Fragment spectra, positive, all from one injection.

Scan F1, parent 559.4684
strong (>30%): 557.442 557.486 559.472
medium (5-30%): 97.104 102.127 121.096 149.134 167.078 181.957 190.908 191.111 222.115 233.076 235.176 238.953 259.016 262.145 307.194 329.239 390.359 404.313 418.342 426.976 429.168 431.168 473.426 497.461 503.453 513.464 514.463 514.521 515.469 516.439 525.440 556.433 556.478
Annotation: Neutral losses: CH2O2 to 513.464. By mass alone: 149.134 C11H17+, 102.127 C6H16N+. It comes off at 10.6 min.

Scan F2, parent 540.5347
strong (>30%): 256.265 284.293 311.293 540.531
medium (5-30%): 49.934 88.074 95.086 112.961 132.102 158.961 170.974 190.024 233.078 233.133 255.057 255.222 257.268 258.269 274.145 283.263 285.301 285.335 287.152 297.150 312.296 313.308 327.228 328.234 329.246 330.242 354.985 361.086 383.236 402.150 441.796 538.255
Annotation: Best ion formula, uncertain: C34H70NO3+. Estimated probability 0.68. It comes off at 13.8 min.
Peak formulas, by exact mass: 540.531: C34H70NO3+ (precursor); 313.308: C20H41O2+; 311.293: C20H39O2+; 284.293: C18H38NO+; 283.263: C18H35O2+; 256.265: C16H34NO+; 132.102: C6H14NO2+; 95.086: C7H11+; 88.074: C4H10NO+

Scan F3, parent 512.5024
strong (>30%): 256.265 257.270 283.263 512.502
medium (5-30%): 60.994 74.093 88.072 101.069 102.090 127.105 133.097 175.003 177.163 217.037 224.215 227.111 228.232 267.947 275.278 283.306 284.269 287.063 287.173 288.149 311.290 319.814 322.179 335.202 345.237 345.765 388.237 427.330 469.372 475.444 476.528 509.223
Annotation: Best ion formula, uncertain: C32H66NO3+. It comes off at 10.7 min.

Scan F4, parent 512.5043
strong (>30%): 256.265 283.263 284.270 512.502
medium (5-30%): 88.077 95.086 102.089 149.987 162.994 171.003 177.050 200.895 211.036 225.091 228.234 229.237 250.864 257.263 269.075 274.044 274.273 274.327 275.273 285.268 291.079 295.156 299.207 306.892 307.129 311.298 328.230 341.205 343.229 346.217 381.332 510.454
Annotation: Best ion formula, uncertain: C32H66NO3+. Estimated probability 0.59. It comes off at 13.2 min.
Peak formulas, by exact mass: 512.502: C32H66NO3+ (precursor); 311.298: C20H39O2+; 283.263: C18H35O2+; 275.273: C20H35+; 274.273: C16H36NO2+; 256.265: C16H34NO+; 228.234: C14H30NO+; 95.086: C7H11+; 88.077: C4H10NO+

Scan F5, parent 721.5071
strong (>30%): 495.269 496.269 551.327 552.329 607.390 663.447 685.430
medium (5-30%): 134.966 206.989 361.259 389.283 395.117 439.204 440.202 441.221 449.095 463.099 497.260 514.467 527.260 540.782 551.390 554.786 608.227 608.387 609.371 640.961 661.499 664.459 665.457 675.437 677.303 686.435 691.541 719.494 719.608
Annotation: Best ion formula, uncertain: C44H70N2O4P+. Another ion of the same compound would help confirm this. Estimated probability 0.81. It comes off at 11.5 min.
Peak formulas, by exact mass: 663.447: C42H64O4P+ (C2H6N2 lost); 608.387: C37H55NO4P+; 607.390: C38H56O4P+; 552.329: C33H47NO4P+; 551.327: C34H48O4P+; 497.260: C28H38N2O4P+; 495.269: C30H40O4P+; 441.221: C26H34O4P+; 440.202: C25H31NO4P+; 439.204: C26H32O4P+; 361.259: C18H38N2O3P+

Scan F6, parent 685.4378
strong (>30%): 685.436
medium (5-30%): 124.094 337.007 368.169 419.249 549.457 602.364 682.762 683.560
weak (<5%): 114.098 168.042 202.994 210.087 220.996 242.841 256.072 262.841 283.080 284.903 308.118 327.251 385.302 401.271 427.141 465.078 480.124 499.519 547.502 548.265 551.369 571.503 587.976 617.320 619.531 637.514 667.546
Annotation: Ion formula C42H63NaO4P+; adduct and structure open. Another ion of the same compound would help confirm this. It comes off at 11.5 min.

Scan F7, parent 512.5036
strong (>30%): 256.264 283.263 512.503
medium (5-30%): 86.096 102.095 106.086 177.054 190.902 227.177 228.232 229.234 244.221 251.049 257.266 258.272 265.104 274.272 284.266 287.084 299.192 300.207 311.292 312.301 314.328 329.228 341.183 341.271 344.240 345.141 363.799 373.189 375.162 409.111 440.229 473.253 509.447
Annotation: Best ion formula, uncertain: C32H66NO3+. Estimated probability 0.82. It comes off at 11.6 min.
Peak formulas, by exact mass: 512.503: C32H66NO3+ (precursor); 311.292: C20H39O2+; 283.263: C18H35O2+; 274.272: C16H36NO2+; 256.264: C16H34NO+; 228.232: C14H30NO+; 106.086: C4H12NO2+; 86.096: C5H12N+

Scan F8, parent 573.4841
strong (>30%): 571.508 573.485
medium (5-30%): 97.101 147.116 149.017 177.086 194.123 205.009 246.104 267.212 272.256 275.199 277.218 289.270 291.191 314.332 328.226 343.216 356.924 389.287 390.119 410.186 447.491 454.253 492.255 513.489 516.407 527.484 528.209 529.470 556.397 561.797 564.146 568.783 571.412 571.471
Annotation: Neutral losses: CH2O2 to 527.484. By mass alone: 97.101 C7H13+. It comes off at 11.1 min.

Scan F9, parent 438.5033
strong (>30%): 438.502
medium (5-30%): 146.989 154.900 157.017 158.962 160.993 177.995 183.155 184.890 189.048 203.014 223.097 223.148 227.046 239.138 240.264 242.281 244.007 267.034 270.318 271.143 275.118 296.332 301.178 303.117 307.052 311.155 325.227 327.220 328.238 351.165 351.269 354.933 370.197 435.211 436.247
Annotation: Not annotated. It comes off at 13.0 min.

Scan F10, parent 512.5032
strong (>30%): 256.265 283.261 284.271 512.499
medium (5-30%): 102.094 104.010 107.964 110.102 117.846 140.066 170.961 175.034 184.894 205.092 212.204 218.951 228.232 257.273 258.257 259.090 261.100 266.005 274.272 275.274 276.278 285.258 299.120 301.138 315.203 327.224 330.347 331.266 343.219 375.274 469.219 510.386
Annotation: Best ion formula, uncertain: C32H66NO3+. Estimated probability 0.83. It comes off at 13.8 min.
Peak formulas, by exact mass: 512.499: C32H66NO3+ (precursor); 283.261: C18H35O2+; 275.274: C20H35+; 274.272: C16H36NO2+; 256.265: C16H34NO+; 228.232: C14H30NO+; 212.204: C13H26NO+

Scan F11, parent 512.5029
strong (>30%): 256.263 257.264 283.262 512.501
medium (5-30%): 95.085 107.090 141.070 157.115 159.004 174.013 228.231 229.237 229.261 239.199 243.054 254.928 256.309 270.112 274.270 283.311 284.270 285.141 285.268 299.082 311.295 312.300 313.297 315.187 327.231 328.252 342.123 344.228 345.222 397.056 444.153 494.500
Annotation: Best ion formula, uncertain: C32H66NO3+. A better scan would help confirm this. Estimated probability 0.80. It comes off at 12.1 min.
Peak formulas, by exact mass: 512.501: C32H66NO3+ (precursor); 311.295: C20H39O2+; 283.262: C18H35O2+; 256.263: C16H34NO+; 239.199: C15H27O2+; 228.231: C14H30NO+; 95.085: C7H11+

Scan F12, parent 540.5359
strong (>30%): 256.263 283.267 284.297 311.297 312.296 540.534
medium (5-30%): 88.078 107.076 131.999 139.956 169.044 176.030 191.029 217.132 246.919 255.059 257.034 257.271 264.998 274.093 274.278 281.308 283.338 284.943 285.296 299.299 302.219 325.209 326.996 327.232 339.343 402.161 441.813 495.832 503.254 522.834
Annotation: Best ion formula, uncertain: C34H70NO3+. Some main peaks are unassigned, so the spectrum may be mixed. It comes off at 13.2 min.

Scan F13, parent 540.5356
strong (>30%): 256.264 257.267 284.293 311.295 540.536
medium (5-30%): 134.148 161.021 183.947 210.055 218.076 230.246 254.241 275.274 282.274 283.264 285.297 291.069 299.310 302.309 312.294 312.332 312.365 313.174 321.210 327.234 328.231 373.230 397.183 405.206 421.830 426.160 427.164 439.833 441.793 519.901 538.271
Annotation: Best ion formula, uncertain: C34H70NO3+. It comes off at 13.2 min.

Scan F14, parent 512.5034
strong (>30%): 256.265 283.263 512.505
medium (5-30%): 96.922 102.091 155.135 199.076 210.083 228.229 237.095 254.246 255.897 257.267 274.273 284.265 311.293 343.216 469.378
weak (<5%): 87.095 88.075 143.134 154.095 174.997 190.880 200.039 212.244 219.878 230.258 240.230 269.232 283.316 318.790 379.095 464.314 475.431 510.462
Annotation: Best ion formula, uncertain: C32H66NO3+. A better scan would help confirm this. Estimated probability 0.80. It comes off at 11.0 min.
Peak formulas, by exact mass: 512.505: C32H66NO3+ (precursor); 311.293: C20H39O2+; 283.263: C18H35O2+; 274.273: C16H36NO2+; 256.265: C16H34NO+; 254.246: C16H32NO+; 240.230: C15H30NO+; 102.091: C5H12NO+; 88.075: C4H10NO+

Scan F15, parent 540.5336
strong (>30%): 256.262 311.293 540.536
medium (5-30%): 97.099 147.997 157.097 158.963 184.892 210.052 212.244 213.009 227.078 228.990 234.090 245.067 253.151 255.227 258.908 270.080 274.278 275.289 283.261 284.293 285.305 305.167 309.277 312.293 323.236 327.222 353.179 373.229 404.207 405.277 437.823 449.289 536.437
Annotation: Best ion formula, uncertain: C34H70NO3+. Estimated probability 0.59. It comes off at 13.5 min.
Peak formulas, by exact mass: 540.536: C34H70NO3+ (precursor); 312.293: C19H38NO2+; 311.293: C20H39O2+; 284.293: C18H38NO+; 283.261: C18H35O2+; 256.262: C16H34NO+

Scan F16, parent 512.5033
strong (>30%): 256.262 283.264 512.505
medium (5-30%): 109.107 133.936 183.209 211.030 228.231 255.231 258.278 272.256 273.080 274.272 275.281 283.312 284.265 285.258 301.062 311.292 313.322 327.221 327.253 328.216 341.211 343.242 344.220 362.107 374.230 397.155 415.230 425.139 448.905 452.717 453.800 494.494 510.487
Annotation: Best ion formula, uncertain: C32H66NO3+. Estimated probability 0.83. It comes off at 12.7 min.
Peak formulas, by exact mass: 512.505: C32H66NO3+ (precursor); 494.494: C32H64NO2+ (H2O lost); 311.292: C20H39O2+; 283.264: C18H35O2+; 274.272: C16H36NO2+; 272.256: C16H34NO2+; 258.278: C16H36NO+; 256.262: C16H34NO+; 255.231: C16H31O2+; 228.231: C14H30NO+; 183.209: C13H27+

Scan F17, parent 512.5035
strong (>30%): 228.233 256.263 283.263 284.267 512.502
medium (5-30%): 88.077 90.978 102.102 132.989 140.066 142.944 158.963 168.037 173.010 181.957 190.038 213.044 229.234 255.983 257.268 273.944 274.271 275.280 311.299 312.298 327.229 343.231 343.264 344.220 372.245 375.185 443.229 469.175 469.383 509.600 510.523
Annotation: Best ion formula, uncertain: C32H66NO3+. Some main peaks are unassigned, so the spectrum may be mixed. It comes off at 13.7 min.

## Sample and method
Source given for the study: environmental samples
MS platform: maXis
Preparation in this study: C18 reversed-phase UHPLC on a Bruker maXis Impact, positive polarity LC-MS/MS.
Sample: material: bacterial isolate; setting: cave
Dataset: Cave Bacteria Metabolic Profiling
